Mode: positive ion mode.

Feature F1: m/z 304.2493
strong (>30%): 304.2470 [C16H34NO4+ precursor] 287.2217 [C16H31O4+ loss of NH3] 199.1701 [C12H23O2+] 111.1172 [C8H15+]
medium (5-30%): 269.2599 113.0590 [C6H9O2+] 69.0717
weak (<5%): 71.0505
Result: [M+NH4]+ of C16H30O4, probably 2,2,4-Trimethyl-1,3-pentadienol diisobutyrate, CC(C)C(=O)OCC(C)(C)C(OC(=O)C(C)C)C(C)C. Likely class: Carboxylic acids and derivatives. Confidence 0.88. Observed at 1.7 min.
Possible structures for C16H30O4 [M+NH4]+ (probability): 2,2,4-Trimethyl-1,3-pentadienol diisobutyrate, CC(C)C(=O)OCC(C)(C)C(OC(=O)C(C)C)C(C)C (88%) | something else (12%)

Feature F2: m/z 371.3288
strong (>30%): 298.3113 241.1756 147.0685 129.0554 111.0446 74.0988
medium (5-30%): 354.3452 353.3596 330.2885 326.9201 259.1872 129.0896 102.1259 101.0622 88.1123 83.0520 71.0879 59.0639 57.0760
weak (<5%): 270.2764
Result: Low-mass fragments fit 129.0554 C6H9O3+, 111.0446 C6H7O2+, 88.1123 C5H14N+. Observed at 3.6 min.

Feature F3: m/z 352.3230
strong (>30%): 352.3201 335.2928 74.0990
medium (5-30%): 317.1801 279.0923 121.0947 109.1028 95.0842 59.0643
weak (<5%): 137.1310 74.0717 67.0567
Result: Ion formula probably C22H42NO2+. Observed at 2.1 min.

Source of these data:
Organism or sample type: Mus musculus
Study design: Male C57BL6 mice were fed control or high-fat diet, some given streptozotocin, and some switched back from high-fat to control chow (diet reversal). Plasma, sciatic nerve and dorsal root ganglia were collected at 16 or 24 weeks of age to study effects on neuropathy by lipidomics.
Treatment: control diet
Strain: C57BL/6
Time: 16 weeks of age
Material: dorsal root ganglia
Data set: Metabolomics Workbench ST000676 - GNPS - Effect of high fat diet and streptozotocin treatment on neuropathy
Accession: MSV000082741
